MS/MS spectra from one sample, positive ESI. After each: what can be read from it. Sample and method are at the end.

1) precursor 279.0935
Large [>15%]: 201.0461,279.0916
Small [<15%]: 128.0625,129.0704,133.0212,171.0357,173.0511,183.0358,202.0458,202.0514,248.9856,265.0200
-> Tentatively Triphenylphosphine oxide, O=P(c1ccccc1)(c1ccccc1)c1ccccc1 (C18H15OP, [M+H]+). Confidence 0.68. Retention time: 16.5 min. Energy setting: 15.
Structure candidates for C18H15OP [M+H]+, most likely first: Triphenylphosphine oxide, O=P(c1ccccc1)(c1ccccc1)c1ccccc1: 68%; not listed: 32%
Peak assignments: 279.0916 C18H16OP+ precursor; 201.0461 C12H10OP+ (loss of C6H6)

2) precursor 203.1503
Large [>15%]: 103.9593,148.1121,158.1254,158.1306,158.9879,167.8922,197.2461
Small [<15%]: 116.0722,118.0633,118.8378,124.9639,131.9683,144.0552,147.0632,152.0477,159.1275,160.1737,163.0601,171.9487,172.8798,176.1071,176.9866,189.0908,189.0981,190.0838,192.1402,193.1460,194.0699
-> Losses from the precursor: CH3NO to 158.1306. Retention time: 16.0 min. Energy setting: 15.

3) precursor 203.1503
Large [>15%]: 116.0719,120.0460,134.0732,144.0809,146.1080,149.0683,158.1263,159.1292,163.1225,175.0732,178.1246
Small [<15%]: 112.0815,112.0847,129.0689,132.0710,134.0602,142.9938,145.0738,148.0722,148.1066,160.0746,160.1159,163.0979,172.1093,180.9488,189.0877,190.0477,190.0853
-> Losses from the precursor: CH5N to 172.1093. Retention time: 16.3 min. Energy setting: 15.

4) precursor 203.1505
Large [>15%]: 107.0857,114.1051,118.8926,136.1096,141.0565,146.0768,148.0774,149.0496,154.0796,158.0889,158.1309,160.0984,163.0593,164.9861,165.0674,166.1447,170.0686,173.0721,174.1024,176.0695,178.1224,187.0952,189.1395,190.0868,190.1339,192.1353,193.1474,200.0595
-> Losses from the precursor: CH3NO to 158.1309. Fragments with one fitting formula: 107.0857 C8H11+. Retention time: 16.6 min. Energy setting: 15.

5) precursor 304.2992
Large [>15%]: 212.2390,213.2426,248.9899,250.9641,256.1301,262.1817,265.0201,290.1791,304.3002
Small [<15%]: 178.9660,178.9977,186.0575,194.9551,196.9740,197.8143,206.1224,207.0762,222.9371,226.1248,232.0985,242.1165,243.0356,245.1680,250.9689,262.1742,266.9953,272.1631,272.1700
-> Best ion formula, uncertain: C21H38N+. Much of the strong signal is not assigned to this ion. Retention time: 16.1 min. Energy setting: 15.

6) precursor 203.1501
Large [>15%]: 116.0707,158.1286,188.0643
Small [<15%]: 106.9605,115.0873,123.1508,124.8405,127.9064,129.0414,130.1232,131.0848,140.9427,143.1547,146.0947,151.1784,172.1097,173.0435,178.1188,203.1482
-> Losses from the precursor: CH5N to 172.1097, CH3NO to 158.1286. Fragments with one fitting formula: 158.1286 C7H16N3O+, 116.0707 C5H10NO2+, 115.0873 C5H11N2O+. Formula candidates: C8H19N4O2+ (41% of fragment height). Retention time: 15.5 min. Energy setting: 15.

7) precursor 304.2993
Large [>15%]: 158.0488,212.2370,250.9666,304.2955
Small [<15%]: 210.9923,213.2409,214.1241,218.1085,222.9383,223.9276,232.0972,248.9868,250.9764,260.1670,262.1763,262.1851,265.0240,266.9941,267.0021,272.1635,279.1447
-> [M]+ of C21H38N; a weak lead is Benzododecinium, CCCCCCCCCCCC[N+](C)(C)Cc1ccccc1 or something close to it. Likely class: Benzene and substituted derivatives. Confidence 0.58. Retention time: 16.7 min. Energy setting: 15.
Structure candidates for C21H38N [M]+, most likely first: Benzododecinium, CCCCCCCCCCCC[N+](C)(C)Cc1ccccc1: 58%; not listed: 42%
Peak assignments: 212.2370 C14H30N+ (loss of C7H8)

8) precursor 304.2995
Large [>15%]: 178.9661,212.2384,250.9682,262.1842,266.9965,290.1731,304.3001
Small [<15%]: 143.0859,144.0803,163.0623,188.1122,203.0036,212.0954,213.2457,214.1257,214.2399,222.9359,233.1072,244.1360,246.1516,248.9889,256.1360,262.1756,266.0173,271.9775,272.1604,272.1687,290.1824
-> [M]+ of C21H38N; a weak lead is Benzododecinium, CCCCCCCCCCCC[N+](C)(C)Cc1ccccc1 or something close to it. Retention time: 16.4 min. Energy setting: 15.

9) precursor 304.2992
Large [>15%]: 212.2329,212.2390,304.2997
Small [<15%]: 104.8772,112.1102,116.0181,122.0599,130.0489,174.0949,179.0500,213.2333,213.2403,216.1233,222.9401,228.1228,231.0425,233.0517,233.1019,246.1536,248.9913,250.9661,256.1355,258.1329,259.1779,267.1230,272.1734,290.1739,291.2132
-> Best ion formula, uncertain: C21H38N+. Retention time: 15.3 min. Energy setting: 15.

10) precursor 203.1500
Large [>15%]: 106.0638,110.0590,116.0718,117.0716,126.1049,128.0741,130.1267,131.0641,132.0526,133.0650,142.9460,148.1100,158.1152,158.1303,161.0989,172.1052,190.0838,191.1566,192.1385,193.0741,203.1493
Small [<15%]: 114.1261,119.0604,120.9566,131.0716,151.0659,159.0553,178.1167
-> Best ion formula, uncertain: C8H19N4O2+. This spectrum alone may not be enough to confirm it. Much of the strong signal is not assigned to this ion. Retention time: 15.2 min. Energy setting: 15.

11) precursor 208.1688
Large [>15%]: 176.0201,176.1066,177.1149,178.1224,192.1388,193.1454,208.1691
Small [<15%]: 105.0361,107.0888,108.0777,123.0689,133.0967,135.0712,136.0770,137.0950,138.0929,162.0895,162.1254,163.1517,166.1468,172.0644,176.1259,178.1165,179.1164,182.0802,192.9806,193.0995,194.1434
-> Ion C13H22NO+, likely [M+H]+ of C13H21NO; structure open. This scan alone may not settle the call. Confidence 0.78. Retention time: 15.7 min. Energy setting: 15.
Peak assignments: 208.1691 C13H22NO+ precursor; 193.1454 C12H19NO+•; 192.1388 C12H18NO+ (loss of CH4); 178.1224 C11H16NO+ (loss of C2H6)

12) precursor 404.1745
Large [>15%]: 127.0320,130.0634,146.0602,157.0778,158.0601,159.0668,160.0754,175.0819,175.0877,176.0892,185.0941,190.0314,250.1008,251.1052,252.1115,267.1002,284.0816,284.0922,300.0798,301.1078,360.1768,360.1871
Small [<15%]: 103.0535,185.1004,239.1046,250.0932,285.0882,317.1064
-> Losses from the precursor: CO2 to 360.1871. Fragments with one fitting formula: 103.0535 C8H7+. Retention time: 15.6 min. Energy setting: 15.

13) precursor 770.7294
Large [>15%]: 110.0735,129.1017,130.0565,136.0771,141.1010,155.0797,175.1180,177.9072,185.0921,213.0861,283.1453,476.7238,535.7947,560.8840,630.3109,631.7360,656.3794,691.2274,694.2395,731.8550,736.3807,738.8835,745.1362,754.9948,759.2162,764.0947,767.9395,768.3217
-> Likely multiply charged ion. Another ion of the same compound would help confirm this. Confidence 0.90. The spectrum may be mixed. Retention time: 15.0 min. Energy setting: 15.

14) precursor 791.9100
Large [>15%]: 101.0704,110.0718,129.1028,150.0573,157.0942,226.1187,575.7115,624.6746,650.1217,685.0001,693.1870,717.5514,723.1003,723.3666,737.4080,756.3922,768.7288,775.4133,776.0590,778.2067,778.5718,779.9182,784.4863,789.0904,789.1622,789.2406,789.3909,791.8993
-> Likely multiply charged ion. Another ion of the same compound would help confirm this. Confidence 0.90. The spectrum may be mixed. Retention time: 14.4 min. Energy setting: 15.

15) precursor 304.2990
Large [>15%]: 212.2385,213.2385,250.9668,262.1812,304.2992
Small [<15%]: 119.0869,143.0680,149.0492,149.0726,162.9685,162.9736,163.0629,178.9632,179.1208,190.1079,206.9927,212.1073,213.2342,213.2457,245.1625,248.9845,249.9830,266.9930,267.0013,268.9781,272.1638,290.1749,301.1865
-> [M]+ of C21H38N; a weak lead is Benzododecinium, CCCCCCCCCCCC[N+](C)(C)Cc1ccccc1 or something close to it. Retention time: 15.8 min. Energy setting: 15.

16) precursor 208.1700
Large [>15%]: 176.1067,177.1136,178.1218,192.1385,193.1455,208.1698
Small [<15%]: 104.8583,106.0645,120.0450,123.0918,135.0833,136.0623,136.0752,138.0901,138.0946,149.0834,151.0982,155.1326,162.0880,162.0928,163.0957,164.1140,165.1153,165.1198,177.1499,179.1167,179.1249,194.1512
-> Best ion formula, uncertain: C13H22NO+. Confidence 0.57. Retention time: 16.2 min. Energy setting: 15.
Structure candidates for C13H21NO [M+H]+, most likely first: CC(C)(C)c1ccc(O)c(C(C)(C)C)n1 (in silico): 13%; not listed: 87%
Peak assignments: 208.1698 C13H22NO+ precursor; 193.1455 C12H19NO+•; 192.1385 C12H18NO+ (loss of CH4); 178.1218 C11H16NO+ (loss of C2H6); 165.1153 C10H15NO+•; 136.0752 C8H10NO+ (loss of C5H12); 106.0645 C7H8N+

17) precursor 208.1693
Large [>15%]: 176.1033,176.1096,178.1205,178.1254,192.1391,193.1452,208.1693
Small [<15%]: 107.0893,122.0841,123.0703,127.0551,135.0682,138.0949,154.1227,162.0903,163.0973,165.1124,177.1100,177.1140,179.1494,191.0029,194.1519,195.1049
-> Ion C13H22NO+, likely [M+H]+ of C13H21NO; structure open. This scan alone may not settle the call. Confidence 0.78. Retention time: 15.9 min. Energy setting: 15.
Peak assignments: 208.1693 C13H22NO+ precursor; 193.1452 C12H19NO+•; 192.1391 C12H18NO+ (loss of CH4); 154.1227 C9H16NO+ (loss of C4H6)

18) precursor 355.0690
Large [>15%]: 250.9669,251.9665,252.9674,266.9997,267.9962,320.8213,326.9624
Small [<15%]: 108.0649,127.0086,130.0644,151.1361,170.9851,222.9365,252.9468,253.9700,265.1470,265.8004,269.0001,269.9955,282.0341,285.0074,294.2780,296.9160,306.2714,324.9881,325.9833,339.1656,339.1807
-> Fragments with one fitting formula: 130.0644 C9H8N+, 108.0649 C3H10NO3+. Retention time: 15.6 min. Energy setting: 15.

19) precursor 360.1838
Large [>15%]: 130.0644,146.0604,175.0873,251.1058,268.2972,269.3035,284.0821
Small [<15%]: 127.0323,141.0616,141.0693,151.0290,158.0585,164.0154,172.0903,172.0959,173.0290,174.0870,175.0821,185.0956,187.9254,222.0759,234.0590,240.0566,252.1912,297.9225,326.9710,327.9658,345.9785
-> Fragments with one fitting formula: 174.0870 C6H12N3O3+, 141.0693 C11H9+, 130.0644 C9H8N+. The spectrum may be mixed. Retention time: 15.7 min. Energy setting: 15.

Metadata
MS platform: Waters SYNAPT G2-S
